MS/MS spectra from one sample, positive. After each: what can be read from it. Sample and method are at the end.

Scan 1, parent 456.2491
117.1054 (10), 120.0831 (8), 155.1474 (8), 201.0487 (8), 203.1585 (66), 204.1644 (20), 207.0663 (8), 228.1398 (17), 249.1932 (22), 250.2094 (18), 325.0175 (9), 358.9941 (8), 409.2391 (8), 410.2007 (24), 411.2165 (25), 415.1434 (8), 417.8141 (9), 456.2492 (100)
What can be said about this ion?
Best ion formula, uncertain: C25H34N3O5+. A better scan would help confirm this. RT 2.5 min.

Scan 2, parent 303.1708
87.0994 (5), 120.0827 (6), 124.0766 (18, C7H10NO+), 143.1179 (8, C7H15N2O+), 157.9377 (4), 171.1167 (6, C13H15+), 180.1033 (100, C10H14NO2+), 181.1079 (15), 207.0097 (3), 210.1255 (4), 217.9549 (4), 233.0856 (4), 235.9727 (7), 242.1671 (4), 260.7647 (6), 260.9576 (4), 276.1539 (6), 290.0208 (4)
Best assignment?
Ion C17H23N2O3+, likely [M+H]+ of C17H22N2O3; structure open. RT 2.6 min.

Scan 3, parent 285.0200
92.0478 (10), 108.0451 (21, C6H6NO+), 112.0775 (7), 133.0721 (8), 146.0638 (7), 146.1055 (7), 156.0115 (100, C6H6NO2S+), 157.0122 (9), 171.1438 (7), 183.1073 (8), 184.0873 (7), 205.1939 (8), 215.1021 (7), 246.0861 (8), 258.9779 (7), 280.9507 (8), 283.2055 (9), 285.0161 (49)
What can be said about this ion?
[M+H]+ of C10H9ClN4O2S; best candidate, uncertain: Sulfachloropyridazine, Nc1ccc(S(=O)(=O)Nc2ccc(Cl)nn2)cc1. Class: Benzene and substituted derivatives. RT 2.5 min.
Structure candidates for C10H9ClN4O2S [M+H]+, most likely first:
  Sulfachloropyridazine, Nc1ccc(S(=O)(=O)Nc2ccc(Cl)nn2)cc1: 0.58
  Sulfaclozine, Nc1ccc(S(=O)(=O)Nc2cncc(Cl)n2)cc1: 0.35
  sulfachlorpyrazine, Nc1ccc(S(=O)(=O)Nc2cnc(Cl)cn2)cc1: 0.03
  something else: 0.04

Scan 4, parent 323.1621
122.0600 (4), 124.0758 (15, C7H10NO+), 136.0750 (35, C8H10NO+), 164.0697 (48, C9H10NO2+), 179.0969 (4), 182.0801 (100, C9H12NO3+), 183.0835 (11), 191.0866 (3), 252.0519 (3), 260.1343 (4), 265.0881 (4), 267.9326 (4), 283.9283 (3), 290.1434 (3), 291.0831 (3), 295.1013 (3), 307.0172 (4), 323.1619 (6, C16H23N2O5+ (precursor))
Which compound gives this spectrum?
Best ion formula, uncertain: C16H23N2O5+. RT 2.6 min.

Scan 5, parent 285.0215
85.0994 (3), 92.0485 (10, C6H6N+), 108.0433 (17), 110.0591 (4), 125.0967 (5), 130.0190 (7), 156.0115 (100, C6H6NO2S+), 157.0134 (11), 183.1170 (4), 201.1320 (3), 233.1762 (4), 244.1267 (4), 264.1049 (5), 264.9944 (3), 265.0318 (3), 272.9850 (4), 283.1498 (4), 285.0199 (61, C10H10ClN4O2S+ (precursor))
What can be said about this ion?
[M+H]+ of C10H9ClN4O2S; best candidate, uncertain: Sulfachloropyridazine, Nc1ccc(S(=O)(=O)Nc2ccc(Cl)nn2)cc1. Class: Benzene and substituted derivatives. A better scan would help confirm this. RT 2.5 min.
Structure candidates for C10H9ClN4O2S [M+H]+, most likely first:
  Sulfachloropyridazine, Nc1ccc(S(=O)(=O)Nc2ccc(Cl)nn2)cc1: 0.54
  Sulfaclozine, Nc1ccc(S(=O)(=O)Nc2cncc(Cl)n2)cc1: 0.23
  something else: 0.23

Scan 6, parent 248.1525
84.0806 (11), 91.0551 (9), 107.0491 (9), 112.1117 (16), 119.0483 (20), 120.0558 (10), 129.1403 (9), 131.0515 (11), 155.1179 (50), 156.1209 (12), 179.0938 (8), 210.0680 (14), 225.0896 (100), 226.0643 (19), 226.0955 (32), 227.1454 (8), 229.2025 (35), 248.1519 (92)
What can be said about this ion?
Low-mass fragments fit 112.1117 C7H14N+, 84.0806 C5H10N+. RT 2.3 min.

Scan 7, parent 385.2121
86.0938 (5), 123.1049 (6), 124.0749 (31, C7H10NO+), 138.0936 (10), 180.1030 (64, C10H14NO2+), 202.1347 (6), 237.0535 (6), 238.0371 (7), 244.1334 (5, C15H18NO2+), 248.0225 (6), 260.1259 (15), 262.1447 (100, C15H20NO3+), 263.1515 (19), 269.8770 (6), 281.1765 (6, C16H25O4+), 301.1319 (6, C20H17N2O+ (C2H12O3 lost)), 374.1674 (5), 385.2097 (91, C22H29N2O4+ (precursor))
What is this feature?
Best ion formula, uncertain: C22H29N2O4+. RT 2.2 min.

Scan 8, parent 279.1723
84.9349 (6), 86.0936 (11), 104.0541 (5), 105.0479 (6), 120.0799 (100, C8H10N+), 121.0856 (12), 130.0517 (4), 133.0359 (5), 151.1138 (6), 219.9290 (5), 228.7685 (7), 235.0626 (4), 256.9805 (5), 259.1138 (6), 263.2565 (5), 270.1871 (5), 271.0440 (5), 279.1710 (60, C15H23N2O3+ (precursor))
Annotation?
Tentatively Phenylalanylisoleucine, CCC(C)C(NC(=O)C(N)Cc1ccccc1)C(=O)O or a related isomer (C15H22N2O3, [M+H]+). Class: Carboxylic acids and derivatives. RT 2.5 min.

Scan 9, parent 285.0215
92.0480 (7), 108.0451 (14, C6H6NO+), 109.0648 (3), 109.1026 (2), 111.1231 (3), 121.0991 (7), 130.0158 (3), 156.0115 (100, C6H6NO2S+), 157.0100 (5), 187.1597 (3), 191.0577 (2), 191.1449 (3), 204.0372 (2), 221.0412 (3), 246.7907 (3), 251.1691 (5), 278.9310 (3), 285.0220 (34, C10H10ClN4O2S+ (precursor))
Annotation?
[M+H]+ of C10H9ClN4O2S; best candidate, uncertain: Sulfachloropyridazine, Nc1ccc(S(=O)(=O)Nc2ccc(Cl)nn2)cc1. Class: Benzene and substituted derivatives. A better scan would help confirm this. RT 2.5 min.
Structure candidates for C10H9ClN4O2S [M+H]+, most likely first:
  Sulfachloropyridazine, Nc1ccc(S(=O)(=O)Nc2ccc(Cl)nn2)cc1: 0.54
  Sulfaclozine, Nc1ccc(S(=O)(=O)Nc2cncc(Cl)n2)cc1: 0.33
  sulfachlorpyrazine, Nc1ccc(S(=O)(=O)Nc2cnc(Cl)cn2)cc1: 0.03
  something else: 0.10

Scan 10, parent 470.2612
84.0434 (19, C4H6NO+), 101.0709 (34, C4H9N2O+), 132.1007 (12, C6H14NO2+), 177.0551 (12, C10H9O3+), 178.0586 (7), 183.1127 (45, C9H15N2O2+), 197.1283 (10, C10H17N2O2+), 211.1041 (12), 242.1489 (12, C11H20N3O3+), 243.1374 (15, C16H19O2+), 260.1572 (24), 294.2173 (13, C16H28N3O2+), 311.1717 (11), 339.1683 (100, C20H23N2O3+), 340.1696 (14), 452.2550 (12, C26H34N3O4+ (H2O lost)), 453.2363 (8, C26H33N2O5+ (NH3 lost)), 470.2631 (70, C26H36N3O5+ (precursor))
What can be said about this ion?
Ion C26H36N3O5+, likely [M+H]+ of C26H35N3O5; structure open. A better scan would help confirm this. RT 2.8 min.
Structure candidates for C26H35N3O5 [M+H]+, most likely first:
  COc1cc(C=CC(=O)NCCCCNCCCNC(=O)CCc2ccc(O)cc2)ccc1O (in silico): 0.11
  COc1cc(C=CC(=O)NCCCNCCCCNC(=O)CCc2ccc(O)cc2)ccc1O (in silico): 0.06
  something else: 0.83

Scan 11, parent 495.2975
100.0738 (3), 112.1098 (3), 129.1382 (3, C7H17N2+), 155.1183 (4, C8H15N2O+), 207.0825 (2), 211.0751 (2, C14H11O2+), 225.0903 (19, C15H13O2+), 226.0907 (2), 253.0845 (3), 303.1136 (2), 373.0931 (2), 405.0396 (2), 421.2025 (2), 452.2525 (5, C26H34N3O4+ (C2H5N lost)), 453.2558 (3), 466.2696 (10, C27H36N3O4+ (CH3N lost)), 478.2627 (4), 495.2976 (100, C28H39N4O4+ (precursor))
What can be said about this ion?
Ion C28H39N4O4+, likely [M+H]+ of C28H38N4O4; structure open. A better scan would help confirm this. RT 2.3 min.

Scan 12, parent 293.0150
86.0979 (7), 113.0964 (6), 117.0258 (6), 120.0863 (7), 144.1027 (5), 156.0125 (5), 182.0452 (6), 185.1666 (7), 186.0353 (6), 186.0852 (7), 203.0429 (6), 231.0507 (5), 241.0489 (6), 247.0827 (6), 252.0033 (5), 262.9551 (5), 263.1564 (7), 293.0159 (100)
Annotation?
Best ion formula, uncertain: C9H10N4NaO2S2+. A better scan would help confirm this. RT 2.2 min.

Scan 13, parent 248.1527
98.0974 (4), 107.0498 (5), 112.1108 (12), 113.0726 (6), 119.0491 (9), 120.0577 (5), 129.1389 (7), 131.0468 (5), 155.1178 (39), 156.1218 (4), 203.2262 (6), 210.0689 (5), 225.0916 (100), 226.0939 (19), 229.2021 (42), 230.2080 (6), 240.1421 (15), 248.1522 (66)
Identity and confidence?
Low-mass fragments fit 129.1389 C7H17N2+, 112.1108 C7H14N+. RT 2.3 min.

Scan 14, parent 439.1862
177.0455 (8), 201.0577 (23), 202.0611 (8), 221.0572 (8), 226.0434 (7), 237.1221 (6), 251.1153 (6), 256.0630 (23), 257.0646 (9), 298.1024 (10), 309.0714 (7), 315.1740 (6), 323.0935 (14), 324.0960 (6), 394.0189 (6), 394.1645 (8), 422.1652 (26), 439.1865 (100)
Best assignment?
Ion formula C24H27N2O6+; adduct and structure open. A better scan would help confirm this. RT 2.7 min.

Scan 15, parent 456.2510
110.0966 (14, C7H12N+), 136.0733 (10), 201.0788 (9), 203.1533 (48, C13H19N2+), 205.8358 (10), 236.0643 (10), 249.1967 (26, C15H25N2O+), 301.0311 (11), 319.1722 (11), 331.1637 (20, C18H23N2O4+), 335.1054 (10), 385.4668 (10), 395.2570 (9), 405.3220 (9), 410.2058 (19, C23H28N3O4+ (C2H6O lost)), 454.2161 (11), 454.3423 (10), 456.2474 (100, C25H34N3O5+ (precursor))
What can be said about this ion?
Best ion formula, uncertain: C25H34N3O5+. A better scan would help confirm this. RT 2.6 min.

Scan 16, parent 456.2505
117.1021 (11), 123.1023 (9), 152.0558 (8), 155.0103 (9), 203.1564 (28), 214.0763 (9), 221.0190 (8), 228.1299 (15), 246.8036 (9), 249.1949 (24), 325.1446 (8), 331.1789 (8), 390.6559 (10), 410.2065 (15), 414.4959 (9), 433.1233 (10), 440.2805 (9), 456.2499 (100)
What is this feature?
Best ion formula, uncertain: C25H34N3O5+. A better scan would help confirm this. RT 2.5 min.

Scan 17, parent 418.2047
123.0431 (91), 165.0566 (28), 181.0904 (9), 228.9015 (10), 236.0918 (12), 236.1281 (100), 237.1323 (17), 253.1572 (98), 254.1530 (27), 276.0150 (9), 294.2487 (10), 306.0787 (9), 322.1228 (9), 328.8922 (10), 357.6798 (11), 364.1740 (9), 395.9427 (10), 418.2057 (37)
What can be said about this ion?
Tentative formulas, best first: C23H32NO4S+ (score 0.40, explains 72%). RT 2.6 min.

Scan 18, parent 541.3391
100.0761 (5, C5H10NO+), 112.1116 (2, C7H14N+), 154.1317 (2), 171.1513 (10), 205.1347 (2, C12H17N2O+), 206.1191 (16, C12H16NO2+), 207.1210 (3), 223.1139 (2), 277.1894 (8), 356.0507 (2), 375.2729 (2), 393.2876 (3), 394.2948 (2, C23H40NO4+), 442.2814 (2), 473.9104 (2), 497.2205 (2), 525.3088 (2, C29H41N4O5+ (CH4 lost)), 541.3394 (100, C30H45N4O5+ (precursor))
Identity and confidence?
Best ion formula, uncertain: C30H45N4O5+. A better scan would help confirm this. RT 2.7 min.

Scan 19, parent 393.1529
204.0885 (8, C9H10N5O+), 216.0880 (100), 217.0947 (18), 225.0566 (9), 230.1151 (11), 240.0878 (38), 241.0888 (15), 242.0960 (9), 246.0978 (23), 286.3539 (9), 300.0491 (12), 300.1068 (72), 301.1097 (25), 312.9134 (9), 375.1084 (9), 375.1576 (31), 384.7055 (8), 393.1515 (78, C16H21N6O6+ (precursor))
What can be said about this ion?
Ion C16H21N6O6+, likely [M+H]+ of C16H20N6O6; structure open. A better scan would help confirm this. RT 2.3 min.
Structure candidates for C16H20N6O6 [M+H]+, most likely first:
  COC(=O)NC(C(=O)OC)C(O)Cc1c(C)nc2n(C)c3nc[nH]c3c(=O)n12: 0.28
  something else: 0.72

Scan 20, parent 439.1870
189.0710 (4, C15H9+), 201.0552 (20, C12H9O3+), 202.0611 (8), 204.1035 (4, C12H14NO2+), 244.0616 (5, C13H10NO4+), 245.1600 (4), 256.0616 (7, C14H10NO4+), 290.0921 (4), 291.0655 (6, C18H11O4+), 296.0995 (6), 298.1088 (5, C17H16NO4+), 299.1154 (4), 323.0981 (8), 324.0889 (5), 398.2545 (4), 422.1606 (13, C24H24NO6+ (NH3 lost)), 423.1601 (7), 439.1860 (100, C24H27N2O6+ (precursor))
Which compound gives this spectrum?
Ion C24H27N2O6+, likely [M+H]+ of C24H26N2O6; structure open. A better scan would help confirm this. RT 2.7 min.

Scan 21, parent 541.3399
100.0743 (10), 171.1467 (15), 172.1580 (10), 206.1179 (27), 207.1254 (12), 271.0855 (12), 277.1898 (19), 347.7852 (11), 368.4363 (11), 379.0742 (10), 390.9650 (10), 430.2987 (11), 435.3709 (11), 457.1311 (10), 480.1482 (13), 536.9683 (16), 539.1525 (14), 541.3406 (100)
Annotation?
Best ion formula, uncertain: C30H45N4O5+. A better scan would help confirm this. RT 2.7 min.

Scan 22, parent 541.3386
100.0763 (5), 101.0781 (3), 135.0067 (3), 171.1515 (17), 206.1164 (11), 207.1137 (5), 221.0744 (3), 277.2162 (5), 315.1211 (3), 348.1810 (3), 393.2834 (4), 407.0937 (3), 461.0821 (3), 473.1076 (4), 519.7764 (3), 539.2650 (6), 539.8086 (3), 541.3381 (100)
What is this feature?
Best ion formula, uncertain: C30H45N4O5+. A better scan would help confirm this. RT 2.7 min.

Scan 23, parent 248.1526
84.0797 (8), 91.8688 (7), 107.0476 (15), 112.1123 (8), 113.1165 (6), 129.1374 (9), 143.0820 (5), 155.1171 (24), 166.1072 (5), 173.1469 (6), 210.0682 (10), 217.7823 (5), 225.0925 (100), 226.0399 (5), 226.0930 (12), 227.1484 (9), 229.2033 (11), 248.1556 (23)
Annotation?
Low-mass fragments fit 129.1374 C7H17N2+, 112.1123 C7H14N+, 84.0797 C5H10N+. RT 2.3 min.

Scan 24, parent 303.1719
124.0750 (14, C7H10NO+), 125.0778 (6), 138.0836 (6), 141.0879 (6), 143.1165 (18), 156.0787 (6), 163.0967 (12), 169.0100 (6), 171.0782 (6), 171.1247 (7), 179.1021 (8), 180.1029 (100, C10H14NO2+), 181.1078 (13), 219.0173 (7), 270.9309 (7), 293.9221 (6), 301.1845 (9), 303.1708 (33, C17H23N2O3+ (precursor))
Annotation?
Ion C17H23N2O3+, likely [M+H]+ of C17H22N2O3; structure open. A better scan would help confirm this. RT 2.6 min.

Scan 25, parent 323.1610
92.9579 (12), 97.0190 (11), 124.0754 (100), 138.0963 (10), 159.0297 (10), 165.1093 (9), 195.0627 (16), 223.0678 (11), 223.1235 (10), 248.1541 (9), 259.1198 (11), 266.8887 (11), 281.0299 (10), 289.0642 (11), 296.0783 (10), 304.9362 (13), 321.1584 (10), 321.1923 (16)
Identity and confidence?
Best ion formula, uncertain: C16H23N2O5+. A better scan would help confirm this. RT 2.4 min.

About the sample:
Organism: Homo sapiens
Acquired on: impact
Preparation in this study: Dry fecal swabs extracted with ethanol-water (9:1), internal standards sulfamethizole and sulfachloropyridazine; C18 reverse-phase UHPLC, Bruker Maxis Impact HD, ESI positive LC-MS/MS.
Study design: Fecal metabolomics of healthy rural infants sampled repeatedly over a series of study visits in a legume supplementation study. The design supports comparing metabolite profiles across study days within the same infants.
Material: feces
Method: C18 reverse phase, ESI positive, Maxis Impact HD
Extract: ethanol-water (9:1)
Clinical group: healthy
Time: day 6
Dataset: Malawi Legume Study
Repository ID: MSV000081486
